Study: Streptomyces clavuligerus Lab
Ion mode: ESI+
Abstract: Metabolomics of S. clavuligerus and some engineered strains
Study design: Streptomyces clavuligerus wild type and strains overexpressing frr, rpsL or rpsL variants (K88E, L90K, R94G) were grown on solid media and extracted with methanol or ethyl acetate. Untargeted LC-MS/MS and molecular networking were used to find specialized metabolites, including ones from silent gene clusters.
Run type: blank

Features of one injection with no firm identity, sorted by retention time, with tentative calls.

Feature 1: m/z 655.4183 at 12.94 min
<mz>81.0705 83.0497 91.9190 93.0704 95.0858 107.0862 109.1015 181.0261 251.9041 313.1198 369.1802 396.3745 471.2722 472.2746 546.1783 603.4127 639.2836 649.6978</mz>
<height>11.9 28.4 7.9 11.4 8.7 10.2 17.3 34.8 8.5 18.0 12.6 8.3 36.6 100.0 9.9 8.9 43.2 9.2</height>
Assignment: By mass alone: 109.1015 C8H13+, 107.0862 C8H11+, 95.0858 C7H11+, 93.0704 C7H9+, 83.0497 C5H7O+, 81.0705 C6H9+.

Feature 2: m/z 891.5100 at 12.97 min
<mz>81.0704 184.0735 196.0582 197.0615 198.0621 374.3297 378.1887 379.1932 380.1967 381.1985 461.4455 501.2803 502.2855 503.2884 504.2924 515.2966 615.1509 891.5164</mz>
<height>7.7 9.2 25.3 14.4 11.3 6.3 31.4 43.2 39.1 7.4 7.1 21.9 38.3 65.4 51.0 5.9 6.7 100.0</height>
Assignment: By mass alone: 81.0704 C6H9+.

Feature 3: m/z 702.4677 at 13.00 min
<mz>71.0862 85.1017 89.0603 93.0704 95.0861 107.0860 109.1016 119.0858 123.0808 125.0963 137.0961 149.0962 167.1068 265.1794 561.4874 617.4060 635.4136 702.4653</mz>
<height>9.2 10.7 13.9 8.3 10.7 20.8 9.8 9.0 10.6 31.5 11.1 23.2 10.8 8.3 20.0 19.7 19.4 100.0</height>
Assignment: By mass alone: 149.0962 C10H13O+, 137.0961 C9H13O+, 125.0963 C8H13O+, 123.0808 C8H11O+, 119.0858 C9H11+, 109.1016 C8H13+, 107.0860 C8H11+, 95.0861 C7H11+, 93.0704 C7H9+, 89.0603 C4H9O2+, 85.1017 C6H13+, 71.0862 C5H11+. Commonly read as 89.0603 (polyethylene glycol unit), though other structures fit. Ranked ion formulas (unconfirmed): C35H70NNaO9P+, score 0.41.

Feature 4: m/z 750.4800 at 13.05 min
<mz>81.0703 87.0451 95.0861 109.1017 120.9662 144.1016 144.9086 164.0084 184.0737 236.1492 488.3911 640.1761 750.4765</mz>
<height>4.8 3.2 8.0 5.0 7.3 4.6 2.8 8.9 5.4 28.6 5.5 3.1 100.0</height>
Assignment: [M+H]+ of C41H67NO11; best candidate, uncertain: Venturicidin A, CCC(=O)C(C)C(O)C(C)CC(C)C1OC(=O)CC2(O)CC=C(C)C(O2)C(C)=CCCCC(OC2CC(OC(N)=O)C(O)C(C)O2)C=CC(C)CC1C. Confidence 0.68.
Assigned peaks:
81.0703 = C6H9+
87.0451 = C4H7O2+
95.0861 = C7H11+
109.1017 = C8H13+
144.1016 = C7H14NO2+
184.0737 = C9H12O4+•
236.1492 = C10H22NO5+
750.4765 = C41H68NO11+ precursor

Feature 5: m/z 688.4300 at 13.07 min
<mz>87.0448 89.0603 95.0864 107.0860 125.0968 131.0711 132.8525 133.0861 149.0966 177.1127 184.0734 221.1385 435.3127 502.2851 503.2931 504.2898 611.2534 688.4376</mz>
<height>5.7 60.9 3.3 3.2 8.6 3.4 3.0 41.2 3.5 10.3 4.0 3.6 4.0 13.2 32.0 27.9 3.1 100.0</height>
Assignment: By mass alone: 149.0966 C10H13O+, 133.0861 C6H13O3+, 125.0968 C8H13O+, 107.0860 C8H11+, 89.0603 C4H9O2+, 87.0448 C4H7O2+. Commonly read as 133.0861 (polyethylene glycol unit), 89.0603 (polyethylene glycol unit), though other structures fit.

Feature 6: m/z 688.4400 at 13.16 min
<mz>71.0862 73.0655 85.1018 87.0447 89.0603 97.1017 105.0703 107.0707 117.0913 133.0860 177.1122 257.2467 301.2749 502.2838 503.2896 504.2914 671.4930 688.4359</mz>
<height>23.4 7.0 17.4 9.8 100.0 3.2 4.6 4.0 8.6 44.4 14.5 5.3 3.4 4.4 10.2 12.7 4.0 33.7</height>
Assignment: By mass alone: 133.0860 C6H13O3+, 117.0913 C6H13O2+, 89.0603 C4H9O2+, 87.0447 C4H7O2+, 85.1018 C6H13+, 73.0655 C4H9O+, 71.0862 C5H11+. Commonly read as 133.0860 (polyethylene glycol unit), 89.0603 (polyethylene glycol unit), though other structures fit.

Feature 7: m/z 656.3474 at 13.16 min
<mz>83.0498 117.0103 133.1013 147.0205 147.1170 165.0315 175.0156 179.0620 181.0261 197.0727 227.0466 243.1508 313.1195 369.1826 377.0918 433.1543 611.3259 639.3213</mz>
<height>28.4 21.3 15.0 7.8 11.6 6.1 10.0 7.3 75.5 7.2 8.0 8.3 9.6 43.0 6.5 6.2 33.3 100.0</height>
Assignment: Neutral losses: NH3 to 639.3213, CH3NO to 611.3259. By mass alone: 147.1170 C11H15+, 133.1013 C10H13+, 83.0498 C5H7O+. Ranked ion formulas (unconfirmed): C33H56NO8P2+, score 0.36.

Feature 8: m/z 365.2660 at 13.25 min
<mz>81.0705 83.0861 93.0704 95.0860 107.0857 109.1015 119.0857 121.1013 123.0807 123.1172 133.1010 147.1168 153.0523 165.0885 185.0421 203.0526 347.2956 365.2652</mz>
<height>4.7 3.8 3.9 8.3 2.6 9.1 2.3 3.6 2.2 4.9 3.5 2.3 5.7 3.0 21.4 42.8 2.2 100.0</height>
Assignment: By mass alone: 147.1168 C11H15+, 133.1010 C10H13+, 123.1172 C9H15+, 123.0807 C8H11O+, 121.1013 C9H13+, 119.0857 C9H11+, 109.1015 C8H13+, 107.0857 C8H11+, 95.0860 C7H11+, 93.0704 C7H9+, 83.0861 C6H11+, 81.0705 C6H9+.
